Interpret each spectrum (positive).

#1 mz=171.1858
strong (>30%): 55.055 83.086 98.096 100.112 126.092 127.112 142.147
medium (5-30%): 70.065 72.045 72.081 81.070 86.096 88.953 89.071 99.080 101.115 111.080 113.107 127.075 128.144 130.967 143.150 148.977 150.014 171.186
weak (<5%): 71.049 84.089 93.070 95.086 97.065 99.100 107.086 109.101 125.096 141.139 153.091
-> Likely formula C10H22N2 ([M+H]+, ion C10H23N2+). (p = 0.83). Eluted at 200 s.
Peaks:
  55.055 = C4H7+
  70.065 = C4H8N+
  72.081 = C4H10N+ (loss of C6H13N)
  81.070 = C6H9+ (loss of C4H14N2)
  83.086 = C6H11+ (loss of C4H12N2)
  86.096 = C5H12N+ (loss of C5H11N)
  98.096 = C6H12N+ (loss of C4H11N)
  100.112 = C6H14N+ (loss of C4H9N)
  113.107 = C6H13N2+ (loss of C4H10)
  128.144 = C8H18N+ (loss of C2H5N)
  141.139 = C8H17N2+ (loss of C2H6)
  171.186 = C10H23N2+ precursor

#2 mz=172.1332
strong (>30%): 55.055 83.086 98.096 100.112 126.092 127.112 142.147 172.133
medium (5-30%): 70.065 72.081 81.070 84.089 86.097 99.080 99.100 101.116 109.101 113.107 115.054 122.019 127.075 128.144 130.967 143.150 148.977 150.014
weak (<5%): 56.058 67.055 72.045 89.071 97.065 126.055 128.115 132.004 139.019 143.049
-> Likely formula C9H17NO2 ([M+H]+, ion C9H18NO2+). (p = 0.81). Eluted at 201 s.
Peaks:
  55.055 = C4H7+
  70.065 = C4H8N+
  72.045 = C3H6NO+
  72.081 = C4H10N+
  81.070 = C6H9+ (loss of C3H9NO2)
  83.086 = C6H11+ (loss of C3H7NO2)
  86.097 = C5H12N+ (loss of C4H6O2)
  98.096 = C6H12N+ (loss of C3H6O2)
  99.080 = C6H11O+ (loss of C3H7NO)
  100.112 = C6H14N+ (loss of C3H4O2)
  109.101 = C8H13+ (loss of CH5NO2)
  126.092 = C7H12NO+ (loss of C2H6O)
  127.075 = C7H11O2+ (loss of C2H7N)
  127.112 = C8H15O+ (loss of CH3NO)
  128.144 = C8H18N+ (loss of CO2)
  172.133 = C9H18NO2+ precursor

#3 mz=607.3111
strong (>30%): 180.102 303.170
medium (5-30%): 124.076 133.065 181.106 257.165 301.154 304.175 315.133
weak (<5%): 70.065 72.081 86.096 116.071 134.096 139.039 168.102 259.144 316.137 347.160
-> Ion formula probably C33H43N4O7+. Class: Tetrapyrroles and derivatives. (p = 0.89). Eluted at 209 s.
Peaks:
  70.065 = C4H8N+
  124.076 = C7H10NO+
  133.065 = C9H9O+
  180.102 = C10H14NO2+
  257.165 = C16H21N2O+
  301.154 = C17H21N2O3+
  303.170 = C17H23N2O3+
  315.133 = C17H19N2O4+

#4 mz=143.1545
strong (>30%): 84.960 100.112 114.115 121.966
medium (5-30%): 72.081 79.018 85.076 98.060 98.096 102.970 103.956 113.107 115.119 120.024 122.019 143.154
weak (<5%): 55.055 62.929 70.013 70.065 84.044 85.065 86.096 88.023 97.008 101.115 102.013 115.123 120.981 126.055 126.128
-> Likely formula C8H18N2 ([M+H]+, ion C8H19N2+). (p = 0.73). Eluted at 209 s.
Peaks:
  72.081 = C4H10N+ (loss of C4H9N)
  85.076 = C4H9N2+ (loss of C4H10)
  98.096 = C6H12N+ (loss of C2H7N)
  100.112 = C6H14N+ (loss of C2H5N)
  113.107 = C6H13N2+ (loss of C2H6)
  143.154 = C8H19N2+ precursor

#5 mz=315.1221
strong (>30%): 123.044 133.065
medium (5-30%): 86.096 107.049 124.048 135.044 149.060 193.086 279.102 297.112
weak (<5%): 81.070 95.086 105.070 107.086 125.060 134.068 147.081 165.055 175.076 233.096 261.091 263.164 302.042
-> Ion formula probably C18H19O5+. Class: Furanoid lignans. (p = 0.83). Eluted at 211 s.
Peaks:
  95.086 = C7H11+
  107.049 = C7H7O+
  123.044 = C7H7O2+
  133.065 = C9H9O+
  135.044 = C8H7O2+
  149.060 = C9H9O2+
  175.076 = C11H11O2+
  193.086 = C11H13O3+
  279.102 = C18H15O3+ (loss of 2 H2O)
  297.112 = C18H17O4+ (loss of H2O)

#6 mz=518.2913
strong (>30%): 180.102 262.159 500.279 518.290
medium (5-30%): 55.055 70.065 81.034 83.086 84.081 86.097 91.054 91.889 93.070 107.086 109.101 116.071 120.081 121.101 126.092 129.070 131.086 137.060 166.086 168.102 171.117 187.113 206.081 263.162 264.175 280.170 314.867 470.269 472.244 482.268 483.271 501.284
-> Likely formula C27H45NO5S ([M+Na]+, ion C27H45NNaO5S+). Another ion of the same compound would help confirm this. (p = 0.74). Eluted at 217 s.
Peaks:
  55.055 = C4H7+
  70.065 = C4H8N+
  81.034 = C5H5O+
  83.086 = C6H11+
  84.081 = C5H10N+
  86.097 = C5H12N+
  91.054 = C7H7+
  93.070 = C7H9+
  107.086 = C8H11+
  109.101 = C8H13+
  116.071 = C5H10NO2+
  120.081 = C8H10N+
  121.101 = C9H13+
  126.092 = C7H12NO+
  129.070 = C10H9+
  131.086 = C10H11+
  137.060 = C8H9O2+
  166.086 = C9H12NO2+
  168.102 = C9H14NO2+
  171.117 = C13H15+
  180.102 = C10H14NO2+
  187.113 = C13H15O+
  206.081 = C11H12NO3+
  262.159 = C19H20N+
  264.175 = C19H22N+
  470.269 = C26H41NNaO3S+ (loss of CH4O2)
  500.279 = C27H43NNaO4S+ (loss of H2O)
  518.290 = C27H45NNaO5S+ precursor

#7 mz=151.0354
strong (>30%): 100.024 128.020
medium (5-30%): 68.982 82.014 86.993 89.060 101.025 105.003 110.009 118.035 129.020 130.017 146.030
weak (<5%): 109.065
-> Probably not a sample metabolite as such: magnesium adduct ion, MgC5H7N2O2+. (p = 0.79). Eluted at 218 s.

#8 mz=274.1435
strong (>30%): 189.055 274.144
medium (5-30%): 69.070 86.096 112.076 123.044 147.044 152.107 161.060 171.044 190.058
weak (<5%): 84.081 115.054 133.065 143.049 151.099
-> Tentatively O=C(C=CC=Cc1ccc(O)c(O)c1)N1CCCCC1 (C16H19NO3, [M+H]+). Class: Piperidines. (p = 0.66). Eluted at 233 s.
Peaks:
  69.070 = C5H9+
  84.081 = C5H10N+
  86.096 = C5H12N+
  112.076 = C6H10NO+
  123.044 = C7H7O2+
  133.065 = C9H9O+
  147.044 = C9H7O2+
  152.107 = C9H14NO+
  161.060 = C10H9O2+
  171.044 = C11H7O2+
  189.055 = C11H9O3+ (loss of C5H11N)
  274.144 = C16H20NO3+ precursor
Possible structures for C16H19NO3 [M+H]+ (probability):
  66% O=C(C=CC=Cc1ccc(O)c(O)c1)N1CCCCC1
  34% none of these

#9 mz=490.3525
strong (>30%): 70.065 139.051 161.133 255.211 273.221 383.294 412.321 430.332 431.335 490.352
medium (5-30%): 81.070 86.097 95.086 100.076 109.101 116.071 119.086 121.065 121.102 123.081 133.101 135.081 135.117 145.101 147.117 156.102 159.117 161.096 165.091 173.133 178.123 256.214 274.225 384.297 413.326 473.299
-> Likely formula C29H47NO5 ([M+H]+, ion C29H48NO5+). Class: Steroids and steroid derivatives. (p = 0.89). Eluted at 237 s.
Peaks:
  70.065 = C4H8N+
  81.070 = C6H9+
  86.097 = C5H12N+
  95.086 = C7H11+
  100.076 = C5H10NO+
  109.101 = C8H13+
  116.071 = C5H10NO2+
  119.086 = C9H11+
  121.065 = C8H9O+
  121.102 = C9H13+
  123.081 = C8H11O+
  133.101 = C10H13+
  135.081 = C9H11O+
  135.117 = C10H15+
  145.101 = C11H13+
  147.117 = C11H15+
  156.102 = C8H14NO2+
  159.117 = C12H15+
  161.096 = C11H13O+
  161.133 = C12H17+
  165.091 = C10H13O2+
  173.133 = C13H17+
  178.123 = C11H16NO+
  255.211 = C19H27+
  273.221 = C19H29O+
  383.294 = C26H39O2+
  412.321 = C27H42NO2+ (loss of C2H6O3)
  430.332 = C27H44NO3+ (loss of C2H4O2)
  490.352 = C29H48NO5+ precursor
Possible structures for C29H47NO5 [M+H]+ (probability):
  15% CC(=O)OC1CC(CO)CNC12OC1CC3C4CCC5CC(O)CCC5(C)C4CCC3(C)C1C2C (in silico)
  3% CC(=O)OC1CCC2(C)C(CCC3C2CCC2(C)C3CC3OC4(NCC(CO)CC4O)C(C)C32)C1 (in silico)
  82% none of these

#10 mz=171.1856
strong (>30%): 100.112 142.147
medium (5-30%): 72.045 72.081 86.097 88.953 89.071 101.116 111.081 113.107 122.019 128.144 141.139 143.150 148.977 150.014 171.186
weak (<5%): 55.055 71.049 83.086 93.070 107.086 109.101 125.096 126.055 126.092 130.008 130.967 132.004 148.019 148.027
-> Likely formula C10H22N2 ([M+H]+, ion C10H23N2+). (p = 0.82). Eluted at 241 s.
Peaks:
  72.081 = C4H10N+ (loss of C6H13N)
  83.086 = C6H11+ (loss of C4H12N2)
  86.097 = C5H12N+ (loss of C5H11N)
  100.112 = C6H14N+ (loss of C4H9N)
  113.107 = C6H13N2+ (loss of C4H10)
  128.144 = C8H18N+ (loss of C2H5N)
  141.139 = C8H17N2+ (loss of C2H6)
  171.186 = C10H23N2+ precursor

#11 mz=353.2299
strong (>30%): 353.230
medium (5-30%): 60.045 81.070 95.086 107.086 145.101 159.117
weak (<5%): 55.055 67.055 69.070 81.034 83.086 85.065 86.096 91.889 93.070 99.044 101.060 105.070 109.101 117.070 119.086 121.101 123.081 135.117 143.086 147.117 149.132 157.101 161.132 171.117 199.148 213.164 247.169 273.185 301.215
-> Fragments with one fitting formula: 171.117 C13H15+, 161.132 C12H17+, 159.117 C12H15+, 157.101 C12H13+, 149.132 C11H17+, 147.117 C11H15+, 145.101 C11H13+, 143.086 C11H11+, 135.117 C10H15+, 123.081 C8H11O+, 121.101 C9H13+, 119.086 C9H11+, 117.070 C9H9+, 109.101 C8H13+, 107.086 C8H11+, 105.070 C8H9+, 101.060 C5H9O2+, 99.044 C5H7O2+, 95.086 C7H11+, 93.070 C7H9+, 86.096 C5H12N+, 85.065 C5H9O+, 83.086 C6H11+, 81.070 C6H9+, 81.034 C5H5O+, 69.070 C5H9+, 67.055 C5H7+, 60.045 C2H6NO+, 55.055 C4H7+. No formula scored well. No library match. Eluted at 244 s.

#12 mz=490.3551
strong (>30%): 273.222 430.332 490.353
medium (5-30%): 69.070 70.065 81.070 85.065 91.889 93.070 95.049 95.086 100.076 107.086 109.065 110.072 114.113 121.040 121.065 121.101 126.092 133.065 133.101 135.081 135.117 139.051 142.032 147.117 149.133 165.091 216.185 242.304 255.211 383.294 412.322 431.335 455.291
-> Fragments with one fitting formula: 165.091 C10H13O2+, 149.133 C11H17+, 147.117 C11H15+, 139.051 C6H7N2O2+, 135.117 C10H15+, 135.081 C9H11O+, 133.101 C10H13+, 126.092 C7H12NO+, 121.101 C9H13+, 121.065 C8H9O+, 110.072 C5H8N3+, 109.065 C7H9O+, 107.086 C8H11+, 100.076 C5H10NO+, 95.086 C7H11+, 95.049 C6H7O+, 93.070 C7H9+, 85.065 C5H9O+, 81.070 C6H9+, 70.065 C4H8N+, 69.070 C5H9+. No formula scored well. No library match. Eluted at 247 s.

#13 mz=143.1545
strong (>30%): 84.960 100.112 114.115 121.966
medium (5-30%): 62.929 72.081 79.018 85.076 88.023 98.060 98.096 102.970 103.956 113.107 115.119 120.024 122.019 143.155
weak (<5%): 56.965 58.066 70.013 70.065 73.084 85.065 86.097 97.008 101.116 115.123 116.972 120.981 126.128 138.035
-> Likely formula C8H18N2 ([M+H]+, ion C8H19N2+). (p = 0.73). Eluted at 249 s.
Peaks:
  72.081 = C4H10N+ (loss of C4H9N)
  85.076 = C4H9N2+ (loss of C4H10)
  86.097 = C5H12N+ (loss of C3H7N)
  98.096 = C6H12N+ (loss of C2H7N)
  100.112 = C6H14N+ (loss of C2H5N)
  113.107 = C6H13N2+ (loss of C2H6)
  143.155 = C8H19N2+ precursor

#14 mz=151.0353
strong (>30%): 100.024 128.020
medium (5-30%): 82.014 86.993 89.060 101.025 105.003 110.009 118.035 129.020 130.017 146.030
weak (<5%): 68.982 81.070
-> Probably not a sample metabolite as such: magnesium adduct ion, MgC5H7N2O2+. (p = 0.79). Eluted at 250 s.

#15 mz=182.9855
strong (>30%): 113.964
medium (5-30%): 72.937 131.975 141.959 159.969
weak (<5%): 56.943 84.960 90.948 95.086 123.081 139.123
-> Reads as inorganic or metal-containing ion. (p = 0.80). Eluted at 251 s.

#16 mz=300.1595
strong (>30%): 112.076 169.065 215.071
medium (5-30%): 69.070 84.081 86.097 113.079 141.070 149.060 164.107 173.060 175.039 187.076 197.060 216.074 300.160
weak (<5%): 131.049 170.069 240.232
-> Tentatively O=C(C=CC=CC=Cc1ccc(O)c(O)c1)N1CCCCC1 (C18H21NO3, [M+H]+). (p = 0.56). Eluted at 253 s.
Peaks:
  69.070 = C5H9+
  84.081 = C5H10N+
  86.097 = C5H12N+
  112.076 = C6H10NO+
  131.049 = C9H7O+
  141.070 = C11H9+
  149.060 = C9H9O2+
  164.107 = C10H14NO+
  169.065 = C12H9O+
  173.060 = C11H9O2+
  175.039 = C10H7O3+
  187.076 = C12H11O2+
  197.060 = C13H9O2+
  215.071 = C13H11O3+ (loss of C5H11N)
  300.160 = C18H22NO3+ precursor
Possible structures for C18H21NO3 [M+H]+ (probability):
  56% O=C(C=CC=CC=Cc1ccc(O)c(O)c1)N1CCCCC1
  44% none of these

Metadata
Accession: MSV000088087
